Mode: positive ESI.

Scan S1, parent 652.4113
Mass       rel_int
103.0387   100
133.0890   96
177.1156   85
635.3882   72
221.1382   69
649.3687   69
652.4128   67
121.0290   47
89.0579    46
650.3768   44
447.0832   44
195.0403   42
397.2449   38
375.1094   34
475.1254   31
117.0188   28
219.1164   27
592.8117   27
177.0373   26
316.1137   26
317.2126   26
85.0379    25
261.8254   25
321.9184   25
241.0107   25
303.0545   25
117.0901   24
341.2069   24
Ion formula probably C28H62NO15+. Elutes at 2.9 min.

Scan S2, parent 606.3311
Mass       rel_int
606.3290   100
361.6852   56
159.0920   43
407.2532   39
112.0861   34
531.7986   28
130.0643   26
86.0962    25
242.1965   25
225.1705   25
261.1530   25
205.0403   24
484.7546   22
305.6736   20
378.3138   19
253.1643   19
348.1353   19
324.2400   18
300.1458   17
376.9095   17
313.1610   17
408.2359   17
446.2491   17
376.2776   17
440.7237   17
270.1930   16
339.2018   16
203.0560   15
Small ions: 130.0643 C9H8N+, 86.0962 C5H12N+. Often a marker: 130.0643 (indole methylene), 86.0962 (leucine or isoleucine immonium); isomers are possible. No confident formula. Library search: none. Elutes at 2.9 min.

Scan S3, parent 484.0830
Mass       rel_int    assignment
484.0826   100        C21H23ClNO8S+ (precursor)
152.0262   27         C8H7ClN+
374.0601   21         C19H17ClNO3S+ (loss of C2H6O5)
125.0156   20         C7H6Cl+
356.0434   20         C14H14NO8S+ (loss of C7H9Cl)
198.0322   19
169.0065   15
346.0791   14         C19H19ClO2S+•
358.0509   14         C15H17ClNO5S+ (loss of C6H6O3)
357.0605   13         C18H13O8+ (loss of C3H10ClNS)
141.0070   12
200.0260   12         C12H7ClN+
375.0736   11
127.0127   11
222.0797   8
140.0234   8
324.2385   8
132.0961   7
376.0656   7
171.0080   7
482.0261   7
269.0419   6
329.0360   6
189.0942   6          C9H17O2S+
338.1525   6
198.0793   6          C6H16NO4S+
82.0720    5
221.0876   5
[M+H]+ of C21H22ClNO8S; probably O=C(O)C1OC(OC(=O)C(c2ccccc2Cl)N2CCc3sccc3C2)C(O)C(O)C1O or a near isomer. Likely class: Organooxygen compounds. Elutes at 3.0 min.
Chance of each structure for C21H22ClNO8S [M+H]+: O=C(O)C1OC(OC(=O)C(c2ccccc2Cl)N2CCc3sccc3C2)C(O)C(O)C1O, p=83%; none of these, p=17%

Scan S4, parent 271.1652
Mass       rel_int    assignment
130.0499   100        C5H8NO3+ (loss of C8H15NO)
147.0752   22         C5H11N2O3+ (loss of C8H12O)
129.0668   16
239.0969   14
212.0960   13
125.0995   12
149.0630   12
131.0009   12
97.1000    11         C7H13+ (loss of C6H10N2O4)
151.0753   11         C9H11O2+ (loss of C4H12N2O2)
113.0952   11         C7H13O+ (loss of C6H10N2O3)
100.9860   10         C3HO4+ (loss of C10H22N2)
214.0783   10
226.1433   10         C12H20NO3+ (loss of CH3NO)
84.0506    10
85.0280    10         C4H5O2+ (loss of C9H18N2O2)
183.1526   9
237.1243   8
95.0838    8
150.9308   8
131.9991   7
157.0162   7
109.0581   7
192.1431   7
158.9980   7
209.0745   6
188.9723   6
254.1153   6
Likely formula C13H22N2O4 ([M+H]+, ion C13H23N2O4+). Likely class: Carboxylic acids and derivatives. Elutes at 3.0 min.

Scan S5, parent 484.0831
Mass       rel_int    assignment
484.0837   100        C21H23ClNO8S+ (precursor)
152.0264   26         C8H7ClN+
198.0323   19
374.0638   16         C15H17ClNO8+ (loss of C6H6S)
356.0530   12         C15H15ClNO7+ (loss of C6H8OS)
169.0046   8          C8H6ClO2+
200.0305   7          C5H11ClNO5+
141.0126   7          C4H10ClOS+
154.0225   6
125.0142   5          C7H6Cl+
358.0517   5
171.0035   5          C8H8ClS+
375.0675   4
376.0582   4          C18H15ClNO6+ (loss of C3H8O2S)
140.0234   4
170.0358   3          C8H9ClNO+
346.0649   3          C18H17ClNO2S+ (loss of C3H6O6)
142.0198   3
126.0170   3
308.0517   3          C11H15ClNO7+ (loss of C10H8OS)
348.0661   2          C14H19ClNO5S+ (loss of C7H4O3)
199.0356   2
311.0495   2          C15H16ClO3S+ (loss of C6H7NO5)
172.0339   2
262.0408   2          C17H9ClN+
328.0680   2
482.2230   2
170.0092   2
Tentatively O=C(O)C1OC(OC(=O)C(c2ccccc2Cl)N2CCc3sccc3C2)C(O)C(O)C1O or a related isomer (C21H22ClNO8S, [M+H]+). Likely class: Organooxygen compounds. Elutes at 3.0 min.
Chance of each structure for C21H22ClNO8S [M+H]+: O=C(O)C1OC(OC(=O)C(c2ccccc2Cl)N2CCc3sccc3C2)C(O)C(O)C1O, p=45%; none of these, p=55%

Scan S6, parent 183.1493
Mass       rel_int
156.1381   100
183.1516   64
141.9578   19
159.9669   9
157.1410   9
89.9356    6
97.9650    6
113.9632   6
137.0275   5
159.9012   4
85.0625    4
Losses from the precursor: HCN to 156.1381. Small ions: 156.1381 C9H18NO+. No confident formula. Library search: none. Elutes at 3.1 min.

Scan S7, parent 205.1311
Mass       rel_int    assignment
205.1313   100        C10H18N2NaO+ (precursor)
178.1203   15         C9H17NNaO+ (loss of HCN)
196.1330   2
147.1042   1
179.1296   1
168.1391   1
158.9615   1
109.9913   1
113.0428   1
165.0343   1
Composition C10H18N2NaO+; not identified further. A better scan would help confirm this. Elutes at 3.1 min.

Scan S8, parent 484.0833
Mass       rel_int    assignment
484.0834   100        C21H23ClNO8S+ (precursor)
152.0257   28         C8H7ClN+
338.0476   23         C18H12NO4S+ (loss of C3H11ClO4)
374.0645   21
125.0160   14
308.0531   13         C11H15ClNO7+ (loss of C10H8OS)
310.0492   13         C14H14O6S+•
198.0294   12
140.0251   10         C7H7ClN+
356.0492   8          C19H15ClNO2S+ (loss of C2H8O6)
169.0046   7          C8H6ClO2+
154.0236   7
262.0396   7
376.0630   7          C21H14NO4S+ (loss of H9ClO4)
340.0390   6          C15H15ClNO4S+ (loss of C6H8O4)
375.0756   5          C18H17NO6S+•
200.0257   5          C12H7ClN+
312.0402   4
199.0410   4
358.0679   3          C15H17ClNO7+ (loss of C6H6OS)
127.0142   3
237.0523   3          C9H14ClO5+
366.0564   3          C17H17ClNO4S+ (loss of C4H6O4)
86.0975    3
141.0132   3          C4H10ClOS+
264.0463   3          C16H10NOS+
328.0614   3
145.0149   3
Likely formula C21H22ClNO8S ([M+H]+, ion C21H23ClNO8S+). Elutes at 3.2 min.
Chance of each structure for C21H22ClNO8S [M+H]+: O=C(O)C1OC(OC(=O)C(c2ccccc2Cl)N2CCc3sccc3C2)C(O)C(O)C1O, p=55%; none of these, p=45%

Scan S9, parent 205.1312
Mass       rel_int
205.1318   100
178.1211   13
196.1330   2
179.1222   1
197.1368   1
Composition C10H18N2NaO+; not identified further. A better scan would help confirm this. Elutes at 3.2 min.

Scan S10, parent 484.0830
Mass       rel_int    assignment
484.0832   100        C21H23ClNO8S+ (precursor)
338.0420   20         C15H13ClNO6+ (loss of C6H10O2S)
152.0259   16         C8H7ClN+
125.0140   15
356.0532   10         C15H15ClNO7+ (loss of C6H8OS)
198.0309   10         C9H9ClNO2+
374.0655   8
339.0459   6
154.0231   6
310.0493   6          C11H17ClNO5S+ (loss of C10H6O3)
358.0491   6          C15H17ClNO5S+ (loss of C6H6O3)
340.0401   5          C15H15ClNO4S+ (loss of C6H8O4)
262.0468   5          C10H13ClNO5+
328.0583   4          C14H15ClNO6+ (loss of C7H8O2S)
127.0116   4
376.0626   3          C21H14NO4S+ (loss of H9ClO4)
357.0579   3
170.0368   3          C8H9ClNO+
153.0299   2
169.0031   2
200.0296   2          C9H11ClNS+
312.0417   2          C17H11ClNO3+ (loss of C4H12O5S)
236.0472   2          C12H11ClNO2+
311.0509   2
375.0697   2
238.0496   2          C14H8NO3+
126.0545   2          C6H8NO2+
308.0488   2
Likely formula C21H22ClNO8S ([M+H]+, ion C21H23ClNO8S+). Likely class: Organooxygen compounds. Elutes at 3.3 min.
Chance of each structure for C21H22ClNO8S [M+H]+: O=C(O)C1OC(OC(=O)C(c2ccccc2Cl)N2CCc3sccc3C2)C(O)C(O)C1O, p=57%; none of these, p=43%

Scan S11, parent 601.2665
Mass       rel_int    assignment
601.2655   100        C33H37N4O7+ (precursor)
255.1138   96
301.1180   84         C16H17N2O4+
285.1236   75         C16H17N2O3+
301.1539   31         C17H21N2O3+
225.1023   28         C14H13N2O+
300.1433   25         C14H22NO6+
299.1367   24
227.1136   24         C9H15N4O3+
256.1176   21
224.1061   20         C15H14NO+
283.1062   20         C16H15N2O3+
302.1172   17         C20H16NO2+
411.1655   15         C21H23N4O5+ (loss of C12H14O2)
302.1509   15
241.1307   12         C12H19NO4+•
211.0895   11
239.1191   10
257.1282   10         C15H17N2O2+
212.0937   9
240.0854   9          C11H14NO5+
210.1075   8          C6H16N3O5+
267.1144   8
287.1344   7          C11H19N4O5+
229.1240   7
184.0990   7
239.0853   7          C19H11+
164.9214   6
Likely formula C33H36N4O7 ([M+H]+, ion C33H37N4O7+). Likely class: Tetrapyrroles and derivatives. Elutes at 3.3 min.

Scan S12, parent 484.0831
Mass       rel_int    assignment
484.0837   100        C21H23ClNO8S+ (precursor)
152.0254   24         C8H7ClN+
338.0421   23         C15H13ClNO6+ (loss of C6H10O2S)
356.0544   15         C15H16O8S+•
198.0305   10         C9H9ClNO2+
374.0666   8
125.0150   7          C7H6Cl+
310.0507   6          C11H17ClNO5S+ (loss of C10H6O3)
140.0263   6          C7H7ClN+
341.0495   5
169.0020   4
358.0505   4          C15H17ClNO5S+ (loss of C6H6O3)
376.0571   4          C18H15ClNO6+ (loss of C3H8O2S)
340.0447   4
262.0501   4
200.0261   3          C12H7ClN+
154.0236   3
328.0557   2          C18H15ClNOS+ (loss of C3H8O7)
375.0671   2
309.0497   2          C19H14ClS+ (loss of C2H9NO8)
346.0736   2          C17H16NO5S+ (loss of C4H7ClO3)
267.0585   2
117.0595   2
236.0449   2
357.0590   2
199.0351   2
141.0099   2          C7H6ClO+
263.0460   2          C14H12ClO3+
Likely formula C21H22ClNO8S ([M+H]+, ion C21H23ClNO8S+). Likely class: Organooxygen compounds. Elutes at 3.3 min.
Chance of each structure for C21H22ClNO8S [M+H]+: O=C(O)C1OC(OC(=O)C(c2ccccc2Cl)N2CCc3sccc3C2)C(O)C(O)C1O, p=57%; none of these, p=43%

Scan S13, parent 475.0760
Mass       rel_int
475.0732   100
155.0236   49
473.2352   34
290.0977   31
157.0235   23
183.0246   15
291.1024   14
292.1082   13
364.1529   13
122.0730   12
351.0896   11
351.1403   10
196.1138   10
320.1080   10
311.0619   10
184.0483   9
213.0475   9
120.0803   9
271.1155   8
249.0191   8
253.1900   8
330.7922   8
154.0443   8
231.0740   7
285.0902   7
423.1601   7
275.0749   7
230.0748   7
Small ions: 120.0803 C8H10N+. Often a marker: 120.0803 (phenylalanine immonium); isomers are possible. No confident formula. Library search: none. Elutes at 3.3 min.

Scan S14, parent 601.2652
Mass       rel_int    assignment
601.2645   100        C33H37N4O7+ (precursor)
255.1134   66
301.1183   60         C16H17N2O4+
285.1169   29
301.1491   27         C12H21N4O5+
299.1412   21         C20H17N3+•
302.1236   21
240.0870   17         C11H14NO5+
447.2011   15         C25H27N4O4+ (loss of C8H10O3)
256.1228   15
426.2776   14         C30H36NO+ (loss of C3HN3O6)
227.1157   14
432.7887   14
437.1091   14         C21H17N4O7+ (loss of C12H20)
347.1406   13         C24H17N3+•
590.5304   13
305.1258   13         C16H19NO5+•
450.9898   13
113.9645   13
197.1006   11         C7H17O6+
197.0689   11
209.0860   11
283.0572   11         C14H9N3O4+•
301.0693   11         C16H13O6+
500.9479   11
386.1474   10         C20H22N2O6+•
191.1192   10
151.0721   10
Ion formula probably C33H37N4O7+. A better scan would help confirm this. Elutes at 3.3 min.

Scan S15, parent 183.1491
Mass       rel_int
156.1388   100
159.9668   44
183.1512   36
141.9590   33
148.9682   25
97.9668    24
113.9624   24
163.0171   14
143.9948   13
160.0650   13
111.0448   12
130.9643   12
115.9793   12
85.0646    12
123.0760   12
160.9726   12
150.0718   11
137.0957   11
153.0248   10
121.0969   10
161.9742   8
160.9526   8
Composition C10H19N2O+; not identified further. A better scan would help confirm this. Much of the strong signal is not assigned to this ion. Elutes at 3.4 min.

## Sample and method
Organism: Homo sapiens
MS platform: maXis 4G
Preparation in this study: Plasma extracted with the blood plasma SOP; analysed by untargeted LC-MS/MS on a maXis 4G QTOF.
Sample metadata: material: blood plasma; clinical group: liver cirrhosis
Dataset: Nobel twin study blood plasma
